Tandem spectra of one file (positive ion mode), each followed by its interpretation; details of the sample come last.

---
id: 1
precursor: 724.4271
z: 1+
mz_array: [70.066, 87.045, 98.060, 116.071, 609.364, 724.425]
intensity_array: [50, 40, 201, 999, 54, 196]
By mass alone: 116.071 C5H10NO2+, 98.060 C5H8NO+. Tentative formulas, best first: C38H62NO12+ (score 0.24, explains 82%). Retention time: 6.9 min.

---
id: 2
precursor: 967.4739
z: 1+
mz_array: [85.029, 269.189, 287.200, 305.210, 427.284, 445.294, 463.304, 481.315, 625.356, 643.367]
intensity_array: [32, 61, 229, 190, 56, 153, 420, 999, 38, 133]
ann: [null, "C19H25O+", "C19H27O2+", "C19H29O3+", "C27H39O4+", "C27H41O5+", "C27H43O6+", "C27H45O7+", null, "C33H55O12+"]
Tentative composition C45H75O22+. Retention time: 6.9 min.

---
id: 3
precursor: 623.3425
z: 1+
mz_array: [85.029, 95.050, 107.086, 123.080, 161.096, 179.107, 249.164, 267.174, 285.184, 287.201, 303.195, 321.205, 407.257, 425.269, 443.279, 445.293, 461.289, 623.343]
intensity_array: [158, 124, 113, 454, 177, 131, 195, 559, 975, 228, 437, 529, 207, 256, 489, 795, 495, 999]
ann: ["C4H5O2+", "C6H7O+", "C8H11+", "C8H11O+", "C11H13O+", "C11H15O2+", "C19H21+", "C19H23O+", "C19H25O2+", "C19H27O2+", "C19H27O3+", "C19H29O4+", null, "C27H37O4+", "C27H39O5+", "C27H41O5+", "C27H41O6+", "C33H51O11+ (precursor)"]
Likely formula C33H50O11 ([M+H]+, ion C33H51O11+). Likely class: Steroids and steroid derivatives. Retention time: 7.0 min.
Structure candidates for C33H50O11 [M+H]+, most likely first: 5% Atropuroside E, C=C1COC2(OC3CC4C5CC=C6CC(O)C(O)C(OC7OC(CO)C(O)C(O)C7O)C6(C)C5CCC4(C)C3C2C)C(O)C1; 5% C=C1COC2(CC1OC1OC(CO)C(O)C(O)C1O)OC1CC3C4CC=C5CC(O)C(O)C(O)C5(C)C4CCC3(C)C1C2C (in silico); 90% something else

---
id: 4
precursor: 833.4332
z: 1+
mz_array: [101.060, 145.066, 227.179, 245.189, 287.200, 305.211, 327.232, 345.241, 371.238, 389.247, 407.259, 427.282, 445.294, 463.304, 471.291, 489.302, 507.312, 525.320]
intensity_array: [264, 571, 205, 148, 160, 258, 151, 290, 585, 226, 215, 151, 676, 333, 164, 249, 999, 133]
By mass alone: 101.060 C5H9O2+. Retention time: 7.0 min.

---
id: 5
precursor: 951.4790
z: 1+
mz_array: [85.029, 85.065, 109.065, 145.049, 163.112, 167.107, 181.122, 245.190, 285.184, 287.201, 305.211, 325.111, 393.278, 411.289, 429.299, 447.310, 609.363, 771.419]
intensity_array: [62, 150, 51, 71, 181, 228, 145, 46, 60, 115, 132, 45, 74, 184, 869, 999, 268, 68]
ann: ["C4H5O2+", "C5H9O+", "C7H9O+", "C6H9O4+", "C11H15O+", "C10H15O2+", "C11H17O2+", "C17H25O+", "C19H25O2+", "C19H27O2+", "C19H29O3+", null, "C27H37O2+", "C27H39O3+", "C27H41O4+", "C27H43O5+", "C33H53O10+", null]
Likely formula C45H74O21 ([M+H]+, ion C45H75O21+). Likely class: Steroids and steroid derivatives. Retention time: 7.0 min.
Structure candidates, most likely first: 24% CC(CCC1(O)OC2CC3C4CCC5CC(OC6OC(CO)C(OC7OC(CO)C(O)C(O)C7O)C(O)C6O)C(O)CC5(C)C4CC(=O)C3(C)C2C1C)COC1OC(CO)C(O)C(O)C1O as [M+H]+; 7% CC(CCC1(O)OC2CC3C4CC(O)C5(O)CC(OC6OC(CO)C(OC7OC(CO)C(O)C(O)C7O)C(O)C6O)C(O)CC5(C)C4CCC3(C)C2C1C)COC1OC(CO)C(O)C(O)C1O as [M+H-H2O]+; 3% CC(CCC1(O)OC2CC3C4CC=C5CC(OC6OC(COC7OC(CO)C(O)C(O)C7O)C(O)C(O)C6O)CC(O)C5(C)C4C(O)CC3(C)C2C1C)COC1OC(CO)C(O)C(O)C1O as [M+H]+; 66% something else

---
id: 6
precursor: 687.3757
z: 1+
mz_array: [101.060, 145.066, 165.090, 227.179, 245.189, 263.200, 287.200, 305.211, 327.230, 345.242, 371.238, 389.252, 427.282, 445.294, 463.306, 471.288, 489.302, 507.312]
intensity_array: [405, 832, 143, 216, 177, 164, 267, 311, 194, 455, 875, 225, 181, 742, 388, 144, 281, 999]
Mass differences fit C6H12O6 to 507.312. By mass alone: 101.060 C5H9O2+. Retention time: 7.2 min.

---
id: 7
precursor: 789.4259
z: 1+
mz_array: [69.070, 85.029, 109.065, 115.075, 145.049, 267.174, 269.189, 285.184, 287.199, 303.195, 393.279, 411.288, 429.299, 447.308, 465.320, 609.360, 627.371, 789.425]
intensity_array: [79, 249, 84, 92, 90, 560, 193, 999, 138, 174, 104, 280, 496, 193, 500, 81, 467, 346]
ann: ["C5H9+", "C4H5O2+", "C7H9O+", "C6H11O2+", "C6H9O4+", "C19H23O+", "C19H25O+", "C19H25O2+", null, "C19H27O3+", "C27H37O2+", "C27H39O3+", "C27H41O4+", null, "C27H45O6+", null, "C33H55O11+", "C39H65O16+ (precursor)"]
Likely formula C39H64O16 ([M+H]+, ion C39H65O16+). Likely class: Steroids and steroid derivatives. Retention time: 7.3 min.

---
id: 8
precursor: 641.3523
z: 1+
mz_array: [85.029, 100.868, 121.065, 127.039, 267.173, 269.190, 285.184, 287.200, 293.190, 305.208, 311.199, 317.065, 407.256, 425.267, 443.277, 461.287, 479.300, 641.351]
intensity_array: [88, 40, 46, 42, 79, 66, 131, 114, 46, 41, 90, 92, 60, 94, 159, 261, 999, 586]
ann: ["C4H5O2+", null, "C8H9O+", "C6H7O3+", "C19H23O+", "C19H25O+", "C19H25O2+", "C19H27O2+", "C21H25O+", null, null, "C16H13O7+", null, null, null, null, "C27H43O7+", "C33H53O12+ (precursor)"]
Likely formula C33H52O12 ([M+H]+, ion C33H53O12+). Likely class: Steroids and steroid derivatives. Retention time: 7.3 min.

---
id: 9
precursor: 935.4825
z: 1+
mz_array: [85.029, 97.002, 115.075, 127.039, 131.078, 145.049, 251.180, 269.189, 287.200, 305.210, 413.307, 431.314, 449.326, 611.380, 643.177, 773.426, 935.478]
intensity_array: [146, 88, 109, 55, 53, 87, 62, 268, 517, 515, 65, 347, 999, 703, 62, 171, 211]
ann: ["C4H5O2+", null, "C6H11O2+", "C6H7O3+", null, "C6H9O4+", "C19H23+", "C19H25O+", "C19H27O2+", "C19H29O3+", null, null, "C27H45O5+", "C33H55O10+", null, null, "C45H75O20+ (precursor)"]
Likely formula C45H74O20 ([M+H]+, ion C45H75O20+). Likely class: Steroids and steroid derivatives. Retention time: 7.4 min.
Structure candidates, most likely first: 13% CC1CCC2(OC1)OC1C(O)C3C4CCC5CC(OC6OC(CO)C(OC7OC(CO)C(O)C(O)C7OC7OC(CO)C(O)C(O)C7O)C(O)C6O)C(O)CC5(C)C4CCC3(C)C1C2C as [M+H]+; 6% Ampeloside Bs1, CC1CCC2(OC1)OC1CC3C4CC(O)C5CC(OC6OC(CO)C(OC7OC(CO)C(O)C(OC8OC(CO)C(O)C(O)C8O)C7O)C(O)C6O)C(O)CC5(C)C4CCC3(C)C1C2C as [M+H]+; 3% Ampeloside Bf2, CC(CCC1(O)OC2CC3C4CC(O)C5CC(OC6OC(CO)C(OC7OC(CO)C(O)C(O)C7O)C(O)C6O)C(O)CC5(C)C4CCC3(C)C2C1C)COC1OC(CO)C(O)C(O)C1O as [M+H-H2O]+; 78% something else

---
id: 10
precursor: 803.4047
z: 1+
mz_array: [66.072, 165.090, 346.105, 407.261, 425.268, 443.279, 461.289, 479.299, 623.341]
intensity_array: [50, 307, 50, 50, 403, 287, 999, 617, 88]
ann: [null, "C10H13O2+", null, null, "C27H37O4+", "C27H39O5+", "C27H41O6+", "C27H43O7+", "C33H51O11+"]
Likely formula C39H62O17 ([M+H]+, ion C39H63O17+). Likely class: Steroids and steroid derivatives. Retention time: 7.4 min.

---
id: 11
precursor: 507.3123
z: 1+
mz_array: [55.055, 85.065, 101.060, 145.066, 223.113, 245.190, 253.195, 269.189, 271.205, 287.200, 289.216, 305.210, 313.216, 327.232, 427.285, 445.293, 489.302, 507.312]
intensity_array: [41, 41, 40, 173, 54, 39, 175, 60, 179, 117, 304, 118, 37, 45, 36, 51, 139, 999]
Mass differences fit H2O to 489.302. By mass alone: 101.060 C5H9O2+, 85.065 C5H9O+. Retention time: 7.5 min.

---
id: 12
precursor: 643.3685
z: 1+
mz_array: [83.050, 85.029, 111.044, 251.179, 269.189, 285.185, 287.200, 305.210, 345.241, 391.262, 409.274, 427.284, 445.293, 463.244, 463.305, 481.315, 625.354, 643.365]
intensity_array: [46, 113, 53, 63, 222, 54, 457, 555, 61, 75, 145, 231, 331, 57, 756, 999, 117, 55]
ann: ["C5H7O+", "C4H5O2+", "C6H7O2+", "C19H23+", "C19H25O+", "C19H25O2+", "C19H27O2+", "C19H29O3+", null, null, null, null, null, null, "C27H43O6+", "C27H45O7+", null, "C33H55O12+ (precursor)"]
Likely formula C33H54O12 ([M+H]+, ion C33H55O12+). Likely class: Steroids and steroid derivatives. Retention time: 7.5 min.

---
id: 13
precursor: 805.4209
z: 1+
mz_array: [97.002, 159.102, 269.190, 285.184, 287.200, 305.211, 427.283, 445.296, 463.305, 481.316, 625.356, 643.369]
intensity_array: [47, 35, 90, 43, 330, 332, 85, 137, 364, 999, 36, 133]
ann: [null, null, "C19H25O+", "C19H25O2+", "C19H27O2+", "C19H29O3+", "C27H39O4+", null, "C27H43O6+", "C27H45O7+", null, "C33H55O12+"]
Tentative composition C39H65O17+. Retention time: 7.6 min.

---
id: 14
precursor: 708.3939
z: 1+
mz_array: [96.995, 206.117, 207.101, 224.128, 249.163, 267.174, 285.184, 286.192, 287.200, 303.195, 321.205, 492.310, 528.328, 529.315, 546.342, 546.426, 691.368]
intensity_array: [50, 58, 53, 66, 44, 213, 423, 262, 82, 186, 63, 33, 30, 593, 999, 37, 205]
Mass differences fit NH3 to 691.368, C6H10O5 to 546.342. Retention time: 7.6 min.

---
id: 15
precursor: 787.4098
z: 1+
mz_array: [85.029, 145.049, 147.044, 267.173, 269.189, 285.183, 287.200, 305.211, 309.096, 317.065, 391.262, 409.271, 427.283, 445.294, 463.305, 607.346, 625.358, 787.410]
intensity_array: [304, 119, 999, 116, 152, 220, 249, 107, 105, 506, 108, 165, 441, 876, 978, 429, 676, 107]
ann: ["C4H5O2+", "C6H9O4+", "C9H7O2+", "C19H23O+", "C19H25O+", null, "C19H27O2+", "C19H29O3+", "C15H17O7+", "C16H13O7+", null, null, "C27H39O4+", "C27H41O5+", "C27H43O6+", "C33H51O10+", "C33H53O11+", "C39H63O16+ (precursor)"]
Likely formula C39H62O16 ([M+H]+, ion C39H63O16+). Retention time: 7.7 min.

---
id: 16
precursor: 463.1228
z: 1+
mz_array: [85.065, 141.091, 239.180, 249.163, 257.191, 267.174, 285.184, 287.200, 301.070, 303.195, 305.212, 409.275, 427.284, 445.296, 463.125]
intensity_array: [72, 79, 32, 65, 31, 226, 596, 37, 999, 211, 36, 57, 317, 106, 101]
Tentative composition C22H23O11+. Retention time: 7.7 min.

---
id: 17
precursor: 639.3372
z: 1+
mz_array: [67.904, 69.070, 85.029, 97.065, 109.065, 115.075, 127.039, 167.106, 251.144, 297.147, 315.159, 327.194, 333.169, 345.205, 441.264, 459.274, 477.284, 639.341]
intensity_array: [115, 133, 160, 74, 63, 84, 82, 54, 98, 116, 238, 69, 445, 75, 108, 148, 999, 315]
ann: [null, "C5H9+", "C4H5O2+", "C6H9O+", "C7H9O+", "C6H11O2+", "C6H7O3+", "C10H15O2+", "C18H19O+", "C19H21O3+", "C19H23O4+", "C21H27O3+", "C19H25O5+", "C21H29O4+", "C27H37O5+", "C27H39O6+", "C27H41O7+", "C33H51O12+ (precursor)"]
Likely formula C33H50O12 ([M+H]+, ion C33H51O12+). Retention time: 7.7 min.

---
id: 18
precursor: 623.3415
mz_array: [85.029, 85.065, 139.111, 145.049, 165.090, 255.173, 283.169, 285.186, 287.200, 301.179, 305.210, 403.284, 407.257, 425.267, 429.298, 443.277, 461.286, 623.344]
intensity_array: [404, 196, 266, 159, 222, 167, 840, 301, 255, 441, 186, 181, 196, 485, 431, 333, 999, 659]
ann: ["C4H5O2+", "C5H9O+", "C9H15O+", "C6H9O4+", "C10H13O2+", null, "C19H23O2+", "C19H25O2+", "C19H27O2+", "C19H25O3+", null, "C25H39O4+", null, null, "C27H41O4+", null, null, "C33H51O11+ (precursor)"]
Likely formula C33H50O11 ([M+H]+, ion C33H51O11+). Likely class: Steroids and steroid derivatives. Retention time: 7.7 min.

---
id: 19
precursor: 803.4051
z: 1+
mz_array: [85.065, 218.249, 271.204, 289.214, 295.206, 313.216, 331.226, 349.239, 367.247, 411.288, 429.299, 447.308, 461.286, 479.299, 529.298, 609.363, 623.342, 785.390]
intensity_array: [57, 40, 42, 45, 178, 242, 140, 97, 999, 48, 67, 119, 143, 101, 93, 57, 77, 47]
ann: ["C5H9O+", null, "C19H27O+", null, "C21H27O+", "C21H29O2+", "C21H31O3+", null, "C21H35O5+", "C27H39O3+", "C27H41O4+", null, null, "C27H43O7+", null, "C33H53O10+", "C33H51O11+", null]
Tentative composition C39H63O17+. Likely class: Steroids and steroid derivatives. Retention time: 7.8 min.

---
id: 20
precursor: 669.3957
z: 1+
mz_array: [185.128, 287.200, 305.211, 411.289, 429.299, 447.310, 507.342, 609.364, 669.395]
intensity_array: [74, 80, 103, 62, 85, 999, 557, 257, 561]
Mass differences fit C6H10O5 to 507.342. Tentative formulas, best first: C34H57N2O11+ (score 0.38, explains 88%). Retention time: 7.8 min.

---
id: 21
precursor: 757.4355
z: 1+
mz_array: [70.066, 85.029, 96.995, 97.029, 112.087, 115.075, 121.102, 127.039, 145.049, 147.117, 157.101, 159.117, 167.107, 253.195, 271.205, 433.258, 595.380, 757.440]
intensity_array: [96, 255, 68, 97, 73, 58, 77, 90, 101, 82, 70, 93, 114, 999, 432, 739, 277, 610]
ann: [null, "C4H5O2+", null, "C5H5O2+", null, "C6H11O2+", "C9H13+", "C6H7O3+", "C6H9O4+", "C11H15+", "C12H13+", "C12H15+", "C10H15O2+", "C19H25+", "C19H27O+", "C25H37O6+", null, "C39H65O14+ (precursor)"]
Likely formula C39H64O14 ([M+H]+, ion C39H65O14+). Likely class: Steroids and steroid derivatives. Retention time: 7.8 min.

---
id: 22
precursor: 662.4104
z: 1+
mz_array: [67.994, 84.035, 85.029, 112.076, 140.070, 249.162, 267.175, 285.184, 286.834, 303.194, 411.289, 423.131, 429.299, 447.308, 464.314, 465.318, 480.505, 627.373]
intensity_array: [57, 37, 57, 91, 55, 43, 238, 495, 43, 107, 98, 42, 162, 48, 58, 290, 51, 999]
ann: [null, null, "C4H5O2+", null, null, null, "C19H23O+", "C19H25O2+", null, null, null, null, null, null, null, null, null, "C33H55O11+"]
Likely formula C33H56O12 ([M+NH4]+, ion C33H60NO12+). Retention time: 7.8 min.
Structure candidates for C33H56O12 [M+NH4]+, most likely first: 8% CC(CCC1(O)OC2CC3C4CC(O)C5CC(O)C(O)C(O)C5(C)C4CCC3(C)C2C1C)COC1OC(CO)C(O)C(O)C1O; 3% CC(CCC1(O)OC2CC3C4CC(O)C5(O)CC(O)CC(O)C5(C)C4CCC3(C)C2C1C)COC1OC(CO)C(O)C(O)C1O (in silico); 89% something else

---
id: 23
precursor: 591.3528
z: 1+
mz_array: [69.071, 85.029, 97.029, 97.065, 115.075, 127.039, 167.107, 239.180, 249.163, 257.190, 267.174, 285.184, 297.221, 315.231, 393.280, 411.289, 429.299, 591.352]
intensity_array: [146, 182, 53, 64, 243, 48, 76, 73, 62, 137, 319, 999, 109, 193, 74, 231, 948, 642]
ann: ["C5H9+", "C4H5O2+", "C5H5O2+", "C6H9O+", "C6H11O2+", "C6H7O3+", "C10H15O2+", "C18H23+", "C19H21+", "C18H25O+", "C19H23O+", "C19H25O2+", "C21H29O+", "C21H31O2+", null, "C27H39O3+", "C27H41O4+", "C33H51O9+ (precursor)"]
Likely formula C33H50O9 ([M+H]+, ion C33H51O9+). Likely class: Steroids and steroid derivatives. Retention time: 7.9 min.

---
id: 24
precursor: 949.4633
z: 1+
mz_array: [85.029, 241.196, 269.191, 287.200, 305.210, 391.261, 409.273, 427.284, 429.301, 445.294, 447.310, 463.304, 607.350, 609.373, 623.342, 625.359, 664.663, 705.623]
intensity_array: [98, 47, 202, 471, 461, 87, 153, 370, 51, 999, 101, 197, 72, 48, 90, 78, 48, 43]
ann: ["C4H5O2+", null, "C19H25O+", "C19H27O2+", "C19H29O3+", null, "C27H37O3+", "C27H39O4+", null, "C27H41O5+", "C27H43O5+", "C27H43O6+", null, null, "C33H51O11+", "C33H53O11+", null, null]
Tentative composition C45H73O21+. Likely class: Steroids and steroid derivatives. Retention time: 8.0 min.

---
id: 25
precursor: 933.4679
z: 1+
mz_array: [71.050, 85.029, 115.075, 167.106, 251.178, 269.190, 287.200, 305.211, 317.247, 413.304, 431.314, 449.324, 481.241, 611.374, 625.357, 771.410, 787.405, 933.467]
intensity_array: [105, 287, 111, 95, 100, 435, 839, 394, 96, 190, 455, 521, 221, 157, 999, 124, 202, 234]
ann: ["C4H7O+", "C4H5O2+", "C6H11O2+", "C10H15O2+", null, "C19H25O+", "C19H27O2+", "C19H29O3+", "C21H33O2+", "C27H41O3+", "C27H43O4+", null, "C25H37O9+", null, "C33H53O11+", null, null, "C45H73O20+ (precursor)"]
Tentative composition C45H73O20+. Retention time: 8.1 min.

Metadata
Species: Solanum
Acquired on: Q Exactive Plus
Preparation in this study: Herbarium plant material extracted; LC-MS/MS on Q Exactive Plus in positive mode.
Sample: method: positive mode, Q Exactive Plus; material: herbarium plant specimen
Project: RFA Herbarium Solanum samples 2018
